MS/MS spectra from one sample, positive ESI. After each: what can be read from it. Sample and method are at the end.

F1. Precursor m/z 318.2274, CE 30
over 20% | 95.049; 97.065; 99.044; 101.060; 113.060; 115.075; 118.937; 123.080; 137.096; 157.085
Ion formula probably C16H32NO5+. The spectrum may be mixed. Observed at 1797 s.
Assigned peaks: 157.085 C8H13O3+; 137.096 C9H13O+; 123.080 C8H11O+; 115.075 C6H11O2+; 113.060 C6H9O2+; 101.060 C5H9O2+; 99.044 C5H7O2+; 97.065 C6H9O+; 95.049 C6H7O+

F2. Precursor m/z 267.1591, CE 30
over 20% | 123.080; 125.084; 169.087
The ion is C15H23O4+. This scan alone may not settle the call. Observed at 1799 s.

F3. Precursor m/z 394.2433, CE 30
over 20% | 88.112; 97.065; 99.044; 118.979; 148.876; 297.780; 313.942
Ion formula probably C18H36NO8+. This ion alone may not settle the call. Some main peaks are unassigned, so the spectrum may be mixed. Observed at 1798 s.

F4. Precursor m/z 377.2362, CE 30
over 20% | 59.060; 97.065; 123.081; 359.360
Ion formula probably C18H34NO7+. What was isolated is the M+1 isotope of that ion. The spectrum may be mixed. Observed at 1797 s.

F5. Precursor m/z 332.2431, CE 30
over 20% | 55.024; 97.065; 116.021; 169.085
Ion formula probably C17H34NO5+. This scan alone may not settle the call. The spectrum may be mixed. Observed at 1799 s.
Assigned peaks: 169.085 C9H13O3+; 97.065 C6H9O+

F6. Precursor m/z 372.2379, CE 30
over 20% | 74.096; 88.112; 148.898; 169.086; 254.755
Ion formula probably C19H34NO6+. This ion alone may not settle the call. The spectrum may be mixed. Observed at 1797 s.
Assigned peaks: 169.086 C9H13O3+; 88.112 C5H14N+; 74.096 C4H12N+

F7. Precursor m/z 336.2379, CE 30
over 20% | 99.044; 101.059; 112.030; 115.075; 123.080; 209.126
The ion is C16H34NO6+. This scan alone may not settle the call. The spectrum may be mixed. Observed at 1797 s.
Assigned peaks: 123.080 C8H11O+; 115.075 C6H11O2+; 101.059 C5H9O2+; 99.044 C5H7O2+

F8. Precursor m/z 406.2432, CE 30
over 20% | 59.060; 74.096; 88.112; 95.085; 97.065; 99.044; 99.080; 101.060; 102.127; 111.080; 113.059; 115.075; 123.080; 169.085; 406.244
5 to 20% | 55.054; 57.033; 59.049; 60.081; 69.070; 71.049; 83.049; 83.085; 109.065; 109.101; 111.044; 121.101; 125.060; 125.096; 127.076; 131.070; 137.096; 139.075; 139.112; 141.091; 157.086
Ion formula probably C19H36NO8+. Observed at 1799 s.
Assigned peaks: 406.244 C19H36NO8+ (precursor); 169.085 C9H13O3+; 157.086 C8H13O3+; 141.091 C8H13O2+; 139.112 C9H15O+; 139.075 C8H11O2+; 137.096 C9H13O+; 131.070 C6H11O3+; 127.076 C7H11O2+; 125.096 C8H13O+; 125.060 C7H9O2+; 123.080 C8H11O+; 121.101 C9H13+; 115.075 C6H11O2+; 113.059 C6H9O2+; 111.080 C7H11O+; 111.044 C6H7O2+; 109.101 C8H13+; 109.065 C7H9O+; 101.060 C5H9O2+; 99.080 C6H11O+; 99.044 C5H7O2+; 97.065 C6H9O+; 95.085 C7H11+; 83.085 C6H11+; 83.049 C5H7O+; 71.049 C4H7O+; 69.070 C5H9+; 59.049 C3H7O+; 57.033 C3H5O+; 55.054 C4H7+

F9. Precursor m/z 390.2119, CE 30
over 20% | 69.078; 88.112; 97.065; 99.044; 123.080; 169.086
Ion formula probably C18H32NO8+. The spectrum may be mixed. Observed at 1800 s.
Assigned peaks: 169.086 C9H13O3+; 123.080 C8H11O+; 99.044 C5H7O2+; 97.065 C6H9O+

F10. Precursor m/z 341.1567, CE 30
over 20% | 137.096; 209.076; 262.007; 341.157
Ion formula probably C15H26NaO7+. This ion alone may not settle the call. Some main peaks are unassigned, so the spectrum may be mixed. The spectrum may be mixed. Observed at 1800 s.

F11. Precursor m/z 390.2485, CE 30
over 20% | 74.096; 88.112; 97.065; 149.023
Ion formula probably C19H36NO7+. This scan alone may not settle the call. Observed at 1798 s.
Assigned peaks: 149.023 C8H5O3+; 97.065 C6H9O+; 88.112 C5H14N+; 74.096 C4H12N+

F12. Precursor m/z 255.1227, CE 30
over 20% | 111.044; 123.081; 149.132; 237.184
The ion is C13H19O5+. This scan alone may not settle the call. The spectrum may be mixed. Observed at 1800 s.
Assigned peaks: 149.132 C11H17+; 123.081 C8H11O+; 111.044 C6H7O2+

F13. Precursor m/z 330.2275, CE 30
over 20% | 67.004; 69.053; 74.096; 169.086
Ion formula probably C17H32NO5+. This scan alone may not settle the call. The spectrum may be mixed. Observed at 1797 s.
Assigned peaks: 169.086 C9H13O3+; 74.096 C4H12N+; 67.004 C3HNO+•
Chance of each structure for C17H28O5 [M+NH4]+: Arteether, CCOC1OC2OC3(C)CCC4C(C)CCC(C1C)C24OO3 0.21; something else 0.79

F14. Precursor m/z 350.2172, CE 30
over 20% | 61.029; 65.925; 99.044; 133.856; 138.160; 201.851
The ion is C16H32NO7+. This scan alone may not settle the call. Some main peaks are unassigned, so the spectrum may be mixed. Observed at 1798 s.

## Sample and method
Species: Caenorhabditis elegans
Instrument: Thermo Orbitrap ID-X Tribrid
Study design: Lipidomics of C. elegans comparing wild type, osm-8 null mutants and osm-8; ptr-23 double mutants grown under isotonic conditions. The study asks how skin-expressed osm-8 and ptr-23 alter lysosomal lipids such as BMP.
Time: day 1 adult
Genotype: osm-8(dr170) mutant
Medium: NGM plates with OP50, 51 mM NaCl
Material: whole worms (day 1 adults)
Method: positive mode lipidomics, C18
Study: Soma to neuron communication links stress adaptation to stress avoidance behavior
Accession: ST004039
